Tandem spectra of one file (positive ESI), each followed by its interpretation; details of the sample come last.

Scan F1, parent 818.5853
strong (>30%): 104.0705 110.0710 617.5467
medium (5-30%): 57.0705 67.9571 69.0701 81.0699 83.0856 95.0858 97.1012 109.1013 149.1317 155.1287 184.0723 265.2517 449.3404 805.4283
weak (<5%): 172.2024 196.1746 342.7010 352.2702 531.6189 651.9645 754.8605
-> Fragments with one fitting formula: 155.1287 C7H15N4+, 149.1317 C11H17+, 110.0710 C5H8N3+, 109.1013 C8H13+, 104.0705 C4H10NO2+, 97.1012 C7H13+, 95.0858 C7H11+, 83.0856 C6H11+, 81.0699 C6H9+, 69.0701 C5H9+, 57.0705 C4H9+. RT 23.1 min.

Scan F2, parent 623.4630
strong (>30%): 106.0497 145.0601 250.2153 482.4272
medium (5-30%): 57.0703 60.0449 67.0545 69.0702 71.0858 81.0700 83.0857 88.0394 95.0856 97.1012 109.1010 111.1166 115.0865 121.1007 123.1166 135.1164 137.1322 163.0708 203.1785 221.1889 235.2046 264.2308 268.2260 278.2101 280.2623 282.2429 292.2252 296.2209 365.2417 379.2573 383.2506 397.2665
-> Fragments with one fitting formula: 145.0601 C5H9N2O3+, 137.1322 C10H17+, 135.1164 C10H15+, 121.1007 C9H13+, 115.0865 C5H11N2O+, 111.1166 C8H15+, 109.1010 C8H13+, 106.0497 C3H8NO3+, 97.1012 C7H13+, 95.0856 C7H11+, 88.0394 C3H6NO2+, 83.0857 C6H11+, 81.0700 C6H9+, 71.0858 C5H11+, 69.0702 C5H9+, 67.0545 C5H7+, 60.0449 C2H6NO+, 57.0703 C4H9+. RT 23.1 min.

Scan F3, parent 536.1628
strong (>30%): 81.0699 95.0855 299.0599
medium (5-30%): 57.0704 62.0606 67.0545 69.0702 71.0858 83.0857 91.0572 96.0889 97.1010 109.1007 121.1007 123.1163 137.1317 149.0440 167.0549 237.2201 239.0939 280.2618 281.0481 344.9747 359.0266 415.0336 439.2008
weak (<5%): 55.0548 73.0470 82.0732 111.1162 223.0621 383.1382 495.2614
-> Fragments with one fitting formula: 137.1317 C10H17+, 121.1007 C9H13+, 109.1007 C8H13+, 97.1010 C7H13+, 95.0855 C7H11+, 83.0857 C6H11+, 81.0699 C6H9+, 71.0858 C5H11+, 69.0702 C5H9+, 67.0545 C5H7+, 62.0606 C2H8NO+, 57.0704 C4H9+. RT 23.0 min.

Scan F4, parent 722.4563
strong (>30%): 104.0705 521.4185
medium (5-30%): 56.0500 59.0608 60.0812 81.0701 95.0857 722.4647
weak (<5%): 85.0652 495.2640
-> Fragments with one fitting formula: 104.0705 C4H10NO2+, 95.0857 C7H11+, 81.0701 C6H9+, 60.0812 C3H10N+, 59.0608 C2H7N2+, 56.0500 C3H6N+. RT 23.0 min.

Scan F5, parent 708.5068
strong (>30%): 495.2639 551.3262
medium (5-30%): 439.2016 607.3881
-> Tentative formulas, best first: C46H66N3O3+ 0.09. RT 23.1 min.

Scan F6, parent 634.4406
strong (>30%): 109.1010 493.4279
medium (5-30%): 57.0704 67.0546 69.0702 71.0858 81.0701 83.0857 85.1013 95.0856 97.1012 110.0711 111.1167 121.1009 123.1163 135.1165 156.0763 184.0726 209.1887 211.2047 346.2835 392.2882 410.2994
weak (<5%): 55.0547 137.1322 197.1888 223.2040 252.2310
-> Ion formula C33H65NO8P+; adduct and structure open. Likely class: Glycerophospholipids. Estimated probability 0.99. RT 23.0 min.
Fragment ions: 55.0547 = C4H7+; 57.0704 = C4H9+; 67.0546 = C5H7+; 69.0702 = C5H9+; 71.0858 = C5H11+; 81.0701 = C6H9+; 83.0857 = C6H11+; 85.1013 = C6H13+; 95.0856 = C7H11+; 97.1012 = C7H13+; 109.1010 = C8H13+; 111.1167 = C8H15+; 121.1009 = C9H13+; 135.1165 = C10H15+; 137.1322 = C10H17+; 184.0726 = C5H15NO4P+; 197.1888 = C13H25O+; 209.1887 = C14H25O+; 211.2047 = C14H27O+; 252.2310 = C16H30NO+

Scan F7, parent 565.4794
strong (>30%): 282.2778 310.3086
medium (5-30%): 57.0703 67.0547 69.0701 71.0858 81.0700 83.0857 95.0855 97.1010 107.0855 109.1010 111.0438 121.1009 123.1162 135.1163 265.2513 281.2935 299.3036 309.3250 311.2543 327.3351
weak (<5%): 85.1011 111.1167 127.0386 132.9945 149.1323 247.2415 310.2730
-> Ion formula C35H65O5+; adduct and structure open. Some main peaks are unassigned, so the spectrum may be mixed. RT 23.0 min.

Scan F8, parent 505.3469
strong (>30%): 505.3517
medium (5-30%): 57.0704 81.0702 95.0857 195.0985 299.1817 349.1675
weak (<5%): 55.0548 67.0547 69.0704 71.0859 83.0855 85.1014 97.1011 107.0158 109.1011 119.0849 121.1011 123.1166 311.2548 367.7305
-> Tentative composition C28H50NaO6+. A better scan would help confirm this. Estimated probability 0.74. RT 23.0 min.
Fragment ions: 55.0548 = C4H7+; 57.0704 = C4H9+; 67.0547 = C5H7+; 69.0704 = C5H9+; 71.0859 = C5H11+; 81.0702 = C6H9+; 83.0855 = C6H11+; 85.1014 = C6H13+; 95.0857 = C7H11+; 97.1011 = C7H13+; 109.1011 = C8H13+; 119.0849 = C9H11+; 121.1011 = C9H13+; 195.0985 = C9H16NaO3+; 299.1817 = C14H28NaO5+; 311.2548 = C17H36NaO3+ (C11H14O3 lost); 505.3517 = C28H50NaO6+ precursor

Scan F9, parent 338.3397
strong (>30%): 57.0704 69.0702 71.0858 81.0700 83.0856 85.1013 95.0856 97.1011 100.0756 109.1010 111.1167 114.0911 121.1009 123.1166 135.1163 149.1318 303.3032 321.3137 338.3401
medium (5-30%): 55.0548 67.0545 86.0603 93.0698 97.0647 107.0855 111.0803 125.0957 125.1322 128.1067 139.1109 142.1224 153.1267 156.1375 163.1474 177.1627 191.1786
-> Ion C22H44NO+, likely [M+H]+ of C22H43NO; structure open. Estimated probability 0.96. RT 23.0 min.
Fragment ions: 55.0548 = C4H7+; 57.0704 = C4H9+; 67.0545 = C5H7+; 69.0702 = C5H9+; 71.0858 = C5H11+; 81.0700 = C6H9+; 83.0856 = C6H11+; 85.1013 = C6H13+; 86.0603 = C4H8NO+; 93.0698 = C7H9+; 95.0856 = C7H11+; 97.0647 = C6H9O+; 97.1011 = C7H13+; 100.0756 = C5H10NO+; 107.0855 = C8H11+; 109.1010 = C8H13+; 111.0803 = C7H11O+; 111.1167 = C8H15+; 114.0911 = C6H12NO+; 121.1009 = C9H13+; 125.0957 = C8H13O+; 125.1322 = C9H17+; 128.1067 = C7H14NO+; 135.1163 = C10H15+; 139.1109 = C9H15O+ (C13H29N lost); 142.1224 = C8H16NO+ (C14H28 lost); 149.1318 = C11H17+ (C11H27NO lost); 153.1267 = C10H17O+ (C12H27N lost); 156.1375 = C9H18NO+ (C13H26 lost); 163.1474 = C12H19+ (C10H25NO lost); 177.1627 = C13H21+ (C9H23NO lost); 303.3032 = C22H39+ (H2O + NH3 lost); 321.3137 = C22H41O+ (NH3 lost); 338.3401 = C22H44NO+ precursor

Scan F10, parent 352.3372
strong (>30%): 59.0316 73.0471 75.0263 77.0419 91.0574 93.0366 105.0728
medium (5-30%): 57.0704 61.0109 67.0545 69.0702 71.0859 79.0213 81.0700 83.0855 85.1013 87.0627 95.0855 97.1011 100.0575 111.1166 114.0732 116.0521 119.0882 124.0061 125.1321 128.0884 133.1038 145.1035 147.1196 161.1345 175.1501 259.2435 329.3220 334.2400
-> Fragments with one fitting formula: 125.1321 C9H17+, 111.1166 C8H15+, 97.1011 C7H13+, 95.0855 C7H11+, 85.1013 C6H13+, 83.0855 C6H11+, 81.0700 C6H9+, 71.0859 C5H11+, 69.0702 C5H9+, 67.0545 C5H7+, 57.0704 C4H9+. RT 23.1 min.

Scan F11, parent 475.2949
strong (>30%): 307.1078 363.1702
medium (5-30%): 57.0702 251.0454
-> [M+H]+ of C28H43O4P; best candidate, uncertain: bis(2,4-ditert-butylphenyl) hydrogen phosphate, CC(C)(C)c1ccc(OP(=O)(O)Oc2ccc(C(C)(C)C)cc2C(C)(C)C)c(C(C)(C)C)c1. Estimated probability 0.59. RT 23.0 min.
Fragment ions: 57.0702 = C4H9+; 251.0454 = C12H12O4P+; 307.1078 = C16H20O4P+ (C12H24 lost); 363.1702 = C20H28O4P+ (C8H16 lost)
Chance of each structure for C28H43O4P [M+H]+: bis(2,4-ditert-butylphenyl) hydrogen phosphate, CC(C)(C)c1ccc(OP(=O)(O)Oc2ccc(C(C)(C)C)cc2C(C)(C)C)c(C(C)(C)C)c1 0.59; other 0.41

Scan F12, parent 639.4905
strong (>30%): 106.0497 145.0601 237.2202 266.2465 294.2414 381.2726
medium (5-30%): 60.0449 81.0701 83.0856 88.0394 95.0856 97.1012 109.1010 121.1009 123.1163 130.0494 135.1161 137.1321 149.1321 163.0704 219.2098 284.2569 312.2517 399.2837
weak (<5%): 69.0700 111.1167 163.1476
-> Ion C36H67N2O7+, likely [M+H]+ of C36H66N2O7; structure open. Estimated probability 0.99. RT 23.1 min.
Fragment ions: 60.0449 = C2H6NO+; 69.0700 = C5H9+; 81.0701 = C6H9+; 83.0856 = C6H11+; 88.0394 = C3H6NO2+; 95.0856 = C7H11+; 97.1012 = C7H13+; 106.0497 = C3H8NO3+; 109.1010 = C8H13+; 111.1167 = C8H15+; 121.1009 = C9H13+; 130.0494 = C5H8NO3+; 135.1161 = C10H15+; 137.1321 = C10H17+; 145.0601 = C5H9N2O3+; 149.1321 = C11H17+; 163.0704 = C5H11N2O4+; 163.1476 = C12H19+; 219.2098 = C16H27+; 237.2202 = C16H29O+; 266.2465 = C17H32NO+; 284.2569 = C17H34NO2+; 294.2414 = C18H32NO2+; 312.2517 = C18H34NO3+; 381.2726 = C21H37N2O4+; 399.2837 = C21H39N2O5+
Chance of each structure for C36H66N2O7 [M+H]+: CC(C)CCCCCCCC=CCCC(=O)OC(CCCCCCCCCCC(C)C)CC(=O)NCC(=O)NC(CO)C(=O)O 0.30; CCCCCC=CCCCCCCCC(=O)OC(CCCCCCCC)CCCCCCC(=O)NCC(=O)NC(CO)C(=O)O 0.11; other 0.59

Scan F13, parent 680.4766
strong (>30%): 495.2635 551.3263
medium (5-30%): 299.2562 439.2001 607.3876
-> [M+NH4]+ of C42H63O4P; best candidate, uncertain: Tris(2,4-di-tert-butylphenyl)phosphate, CC(C)(C)c1ccc(OP(=O)(Oc2ccc(C(C)(C)C)cc2C(C)(C)C)Oc2ccc(C(C)(C)C)cc2C(C)(C)C)c(C(C)(C)C)c1. Likely class: Organic phosphoric acids and derivatives. Estimated probability 0.63. RT 23.0 min.
Fragment ions: 495.2635 = C30H40O4P+ (C12H27N lost); 551.3263 = C34H48O4P+ (C8H19N lost); 607.3876 = C38H56O4P+ (C4H11N lost)
Chance of each structure for C42H63O4P [M+NH4]+: Tris(2,4-di-tert-butylphenyl)phosphate, CC(C)(C)c1ccc(OP(=O)(Oc2ccc(C(C)(C)C)cc2C(C)(C)C)Oc2ccc(C(C)(C)C)cc2C(C)(C)C)c(C(C)(C)C)c1 0.63; other 0.37

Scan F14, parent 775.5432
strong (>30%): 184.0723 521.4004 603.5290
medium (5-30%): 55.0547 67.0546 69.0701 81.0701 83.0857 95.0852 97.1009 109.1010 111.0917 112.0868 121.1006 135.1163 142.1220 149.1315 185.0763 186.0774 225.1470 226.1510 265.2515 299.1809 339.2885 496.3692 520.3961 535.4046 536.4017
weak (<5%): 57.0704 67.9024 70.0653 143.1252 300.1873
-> Fragments with one fitting formula: 135.1163 C10H15+, 121.1006 C9H13+, 112.0868 C5H10N3+, 111.0917 C6H11N2+, 109.1010 C8H13+, 97.1009 C7H13+, 95.0852 C7H11+, 83.0857 C6H11+, 81.0701 C6H9+, 69.0701 C5H9+, 67.0546 C5H7+, 55.0547 C4H7+. RT 23.0 min.

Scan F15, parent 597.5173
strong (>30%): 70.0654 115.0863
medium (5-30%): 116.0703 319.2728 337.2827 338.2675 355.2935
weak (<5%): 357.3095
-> Ion C35H69N2O5+, likely [M+H]+ of C35H68N2O5; structure open. Likely class: Carboxylic acids and derivatives. Estimated probability 1.00. RT 23.0 min.
Fragment ions: 70.0654 = C4H8N+; 115.0863 = C5H11N2O+; 116.0703 = C5H10NO2+; 319.2728 = C20H35N2O+; 338.2675 = C20H36NO3+; 355.2935 = C20H39N2O3+; 357.3095 = C20H41N2O3+
Chance of each structure for C35H68N2O5 [M+H]+: CCCCCCCCCCCCC(CC(=O)NC(CCCN)C(=O)O)OC(=O)CCCCCCCCCCCC(C)C (in silico) 0.10; CC(C)CCCCCCCCCCCC(=O)OC(CCCCCCCCCC(C)C)CC(=O)NC(CCCN)C(=O)O (in silico) 0.05; CCCCCCCCCCCCCCC(=O)OC(CCCCCCC)CCCCCCC(=O)NC(CCCN)C(=O)O 0.03; 5-amino-2-(9-undecanoyloxynonadecanoylamino)pentanoic acid, CCCCCCCCCCC(=O)OC(CCCCCCCCCC)CCCCCCCC(=O)NC(CCCN)C(=O)O 0.03; other 0.79

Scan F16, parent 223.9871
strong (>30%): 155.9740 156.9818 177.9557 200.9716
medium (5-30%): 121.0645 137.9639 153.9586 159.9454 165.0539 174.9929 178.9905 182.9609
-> Reads as inorganic or metal-containing ion. Estimated probability 0.80. RT 23.0 min.

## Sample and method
Species: Rhodococcus fascians
Instrument: Q Exactive Plus
Preparation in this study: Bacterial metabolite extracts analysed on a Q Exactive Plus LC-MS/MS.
Material: bacterial metabolite extract
Setting: Wadden Sea isolate
Data set: microbeMASST submission MPI Bremen
